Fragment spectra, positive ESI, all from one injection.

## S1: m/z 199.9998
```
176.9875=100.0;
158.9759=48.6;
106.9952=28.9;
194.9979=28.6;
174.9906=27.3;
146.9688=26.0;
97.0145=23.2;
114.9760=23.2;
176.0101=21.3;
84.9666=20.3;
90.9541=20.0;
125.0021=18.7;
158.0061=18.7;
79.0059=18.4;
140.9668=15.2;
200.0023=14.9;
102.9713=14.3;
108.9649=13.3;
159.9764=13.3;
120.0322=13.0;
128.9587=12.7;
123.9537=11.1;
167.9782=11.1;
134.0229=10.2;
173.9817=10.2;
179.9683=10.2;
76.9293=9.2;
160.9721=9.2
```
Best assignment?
Reads as inorganic or metal-containing ion. This scan alone may not settle the call. Observed at 545 s.

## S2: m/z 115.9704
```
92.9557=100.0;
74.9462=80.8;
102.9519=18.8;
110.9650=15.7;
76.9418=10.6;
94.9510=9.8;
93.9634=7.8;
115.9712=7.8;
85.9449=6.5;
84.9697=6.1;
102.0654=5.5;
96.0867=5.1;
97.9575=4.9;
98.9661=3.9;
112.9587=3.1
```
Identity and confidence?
Reads as inorganic or metal-containing ion. Observed at 531 s.

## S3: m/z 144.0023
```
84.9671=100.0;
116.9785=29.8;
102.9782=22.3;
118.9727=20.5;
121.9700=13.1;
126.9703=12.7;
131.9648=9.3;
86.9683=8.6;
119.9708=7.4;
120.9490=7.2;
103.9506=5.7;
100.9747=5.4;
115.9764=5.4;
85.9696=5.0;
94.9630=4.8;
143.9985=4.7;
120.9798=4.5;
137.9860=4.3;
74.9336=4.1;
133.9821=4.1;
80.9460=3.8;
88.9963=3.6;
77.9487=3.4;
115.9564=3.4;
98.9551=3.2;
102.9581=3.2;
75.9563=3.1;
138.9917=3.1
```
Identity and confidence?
Reads as inorganic or metal-containing ion. Observed at 531 s.

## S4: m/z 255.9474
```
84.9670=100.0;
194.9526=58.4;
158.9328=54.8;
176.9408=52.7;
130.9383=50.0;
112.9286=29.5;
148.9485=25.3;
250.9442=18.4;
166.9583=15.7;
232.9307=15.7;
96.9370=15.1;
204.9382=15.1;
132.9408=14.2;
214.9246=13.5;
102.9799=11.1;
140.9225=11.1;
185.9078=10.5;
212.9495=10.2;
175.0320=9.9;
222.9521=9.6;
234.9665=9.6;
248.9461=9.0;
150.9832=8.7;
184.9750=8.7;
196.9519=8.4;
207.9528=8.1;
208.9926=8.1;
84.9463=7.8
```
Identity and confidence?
Reads as inorganic or metal-containing ion. This scan alone may not settle the call. Observed at 533 s.

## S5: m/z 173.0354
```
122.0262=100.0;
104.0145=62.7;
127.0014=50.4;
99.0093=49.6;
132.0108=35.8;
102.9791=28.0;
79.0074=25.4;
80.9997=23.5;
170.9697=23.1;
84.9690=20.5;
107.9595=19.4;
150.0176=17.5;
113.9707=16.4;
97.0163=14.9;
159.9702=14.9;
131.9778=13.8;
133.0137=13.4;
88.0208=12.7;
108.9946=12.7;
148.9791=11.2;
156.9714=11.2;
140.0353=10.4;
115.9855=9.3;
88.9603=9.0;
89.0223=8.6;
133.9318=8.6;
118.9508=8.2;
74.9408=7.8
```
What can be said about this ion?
Unknown. Observed at 550 s.

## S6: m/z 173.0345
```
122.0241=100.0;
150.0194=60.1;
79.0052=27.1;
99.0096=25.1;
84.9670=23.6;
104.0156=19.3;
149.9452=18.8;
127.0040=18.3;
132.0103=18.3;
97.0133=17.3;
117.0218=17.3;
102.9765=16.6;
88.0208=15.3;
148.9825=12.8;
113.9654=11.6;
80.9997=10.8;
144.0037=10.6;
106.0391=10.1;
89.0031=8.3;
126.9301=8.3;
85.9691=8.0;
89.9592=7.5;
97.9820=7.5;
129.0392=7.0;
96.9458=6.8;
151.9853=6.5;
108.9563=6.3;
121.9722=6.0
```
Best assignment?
Unknown. Observed at 544 s.

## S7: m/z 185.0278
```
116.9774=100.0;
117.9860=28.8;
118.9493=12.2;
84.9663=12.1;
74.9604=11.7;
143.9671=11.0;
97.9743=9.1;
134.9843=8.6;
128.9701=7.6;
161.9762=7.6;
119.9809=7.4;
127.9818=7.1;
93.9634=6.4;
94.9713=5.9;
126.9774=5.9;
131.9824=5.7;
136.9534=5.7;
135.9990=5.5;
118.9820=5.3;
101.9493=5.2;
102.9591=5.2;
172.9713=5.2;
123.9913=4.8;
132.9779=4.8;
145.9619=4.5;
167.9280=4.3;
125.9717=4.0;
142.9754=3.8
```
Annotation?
Reads as inorganic or metal-containing ion. This scan alone may not settle the call. Observed at 539 s.

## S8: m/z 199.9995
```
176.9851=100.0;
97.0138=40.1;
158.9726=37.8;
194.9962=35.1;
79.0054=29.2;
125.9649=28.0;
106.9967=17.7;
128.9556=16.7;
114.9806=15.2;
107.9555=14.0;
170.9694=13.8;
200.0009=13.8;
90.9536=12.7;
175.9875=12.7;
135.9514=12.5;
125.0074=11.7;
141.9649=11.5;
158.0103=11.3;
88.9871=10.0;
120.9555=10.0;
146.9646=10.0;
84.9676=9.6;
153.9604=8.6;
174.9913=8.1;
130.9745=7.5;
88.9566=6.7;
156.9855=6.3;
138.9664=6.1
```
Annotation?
Reads as inorganic or metal-containing ion. Observed at 550 s.

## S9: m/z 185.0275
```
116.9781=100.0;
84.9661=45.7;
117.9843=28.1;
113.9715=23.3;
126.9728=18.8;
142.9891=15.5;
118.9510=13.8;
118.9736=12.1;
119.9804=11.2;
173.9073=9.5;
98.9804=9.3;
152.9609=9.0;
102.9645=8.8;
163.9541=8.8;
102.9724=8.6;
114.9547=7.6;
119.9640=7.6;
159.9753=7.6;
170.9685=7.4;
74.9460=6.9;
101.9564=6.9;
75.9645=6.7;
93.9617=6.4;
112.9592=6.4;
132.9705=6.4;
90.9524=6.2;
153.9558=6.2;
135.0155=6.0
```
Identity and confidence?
Reads as inorganic or metal-containing ion. This scan alone may not settle the call. Observed at 541 s.

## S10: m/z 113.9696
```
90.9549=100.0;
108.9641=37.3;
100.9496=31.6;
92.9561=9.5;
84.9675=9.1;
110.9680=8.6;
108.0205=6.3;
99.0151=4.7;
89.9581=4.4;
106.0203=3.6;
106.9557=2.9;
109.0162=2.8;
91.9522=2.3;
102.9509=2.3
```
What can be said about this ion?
Reads as inorganic or metal-containing ion. This scan alone may not settle the call. Observed at 539 s.

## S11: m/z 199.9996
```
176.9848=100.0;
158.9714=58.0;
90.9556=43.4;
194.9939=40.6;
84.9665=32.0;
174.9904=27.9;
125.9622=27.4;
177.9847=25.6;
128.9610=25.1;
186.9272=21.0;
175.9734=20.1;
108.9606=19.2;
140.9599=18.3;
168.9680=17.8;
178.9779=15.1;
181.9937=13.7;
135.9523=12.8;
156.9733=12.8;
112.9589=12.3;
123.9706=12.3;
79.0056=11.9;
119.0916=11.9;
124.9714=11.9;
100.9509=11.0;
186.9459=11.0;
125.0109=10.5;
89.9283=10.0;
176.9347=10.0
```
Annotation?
Reads as inorganic or metal-containing ion. This scan alone may not settle the call. Observed at 543 s.

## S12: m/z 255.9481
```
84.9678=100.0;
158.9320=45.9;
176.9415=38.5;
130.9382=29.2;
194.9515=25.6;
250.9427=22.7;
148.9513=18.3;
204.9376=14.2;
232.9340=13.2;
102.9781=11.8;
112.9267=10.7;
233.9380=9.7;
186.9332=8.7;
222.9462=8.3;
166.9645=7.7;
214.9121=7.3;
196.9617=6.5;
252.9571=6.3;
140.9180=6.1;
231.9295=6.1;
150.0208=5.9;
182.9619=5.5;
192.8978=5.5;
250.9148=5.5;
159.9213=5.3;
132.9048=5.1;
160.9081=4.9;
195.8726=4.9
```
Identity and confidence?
Reads as inorganic or metal-containing ion. This scan alone may not settle the call. Observed at 534 s.

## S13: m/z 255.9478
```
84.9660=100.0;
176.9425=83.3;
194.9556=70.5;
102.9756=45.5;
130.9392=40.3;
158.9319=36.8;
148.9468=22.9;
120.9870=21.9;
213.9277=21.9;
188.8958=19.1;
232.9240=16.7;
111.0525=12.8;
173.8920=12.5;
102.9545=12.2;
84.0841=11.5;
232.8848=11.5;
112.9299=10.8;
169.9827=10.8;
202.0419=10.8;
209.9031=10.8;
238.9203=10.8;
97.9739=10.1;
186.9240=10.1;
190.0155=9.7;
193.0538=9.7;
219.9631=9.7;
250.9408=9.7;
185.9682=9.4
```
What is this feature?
Reads as inorganic or metal-containing ion. This scan alone may not settle the call. Observed at 539 s.

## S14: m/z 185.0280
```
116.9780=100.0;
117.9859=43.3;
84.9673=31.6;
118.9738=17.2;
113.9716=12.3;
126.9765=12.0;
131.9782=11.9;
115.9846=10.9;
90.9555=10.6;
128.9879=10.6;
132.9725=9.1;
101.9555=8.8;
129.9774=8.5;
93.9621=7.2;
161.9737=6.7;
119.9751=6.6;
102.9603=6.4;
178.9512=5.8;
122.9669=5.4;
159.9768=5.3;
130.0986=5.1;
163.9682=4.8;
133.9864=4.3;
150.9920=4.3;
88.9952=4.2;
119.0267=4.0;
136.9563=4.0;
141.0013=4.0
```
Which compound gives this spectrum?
Reads as inorganic or metal-containing ion. This scan alone may not settle the call. Observed at 537 s.

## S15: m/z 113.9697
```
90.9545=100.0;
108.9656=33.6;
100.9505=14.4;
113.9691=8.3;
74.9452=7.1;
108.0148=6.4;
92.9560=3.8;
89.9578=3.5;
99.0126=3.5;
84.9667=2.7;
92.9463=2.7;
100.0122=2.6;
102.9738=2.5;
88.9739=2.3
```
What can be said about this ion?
Reads as inorganic or metal-containing ion. This scan alone may not settle the call. Observed at 540 s.

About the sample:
Organism or sample type: Mus musculus
MS platform: impact
Sample: treatment: uninfected control; extract: organic (dichloromethane:methanol 3:1); time: 8 weeks post-infection; material: ear tissue, lesion site or matched center
Title: Leishmania major ear infection Apr 2017
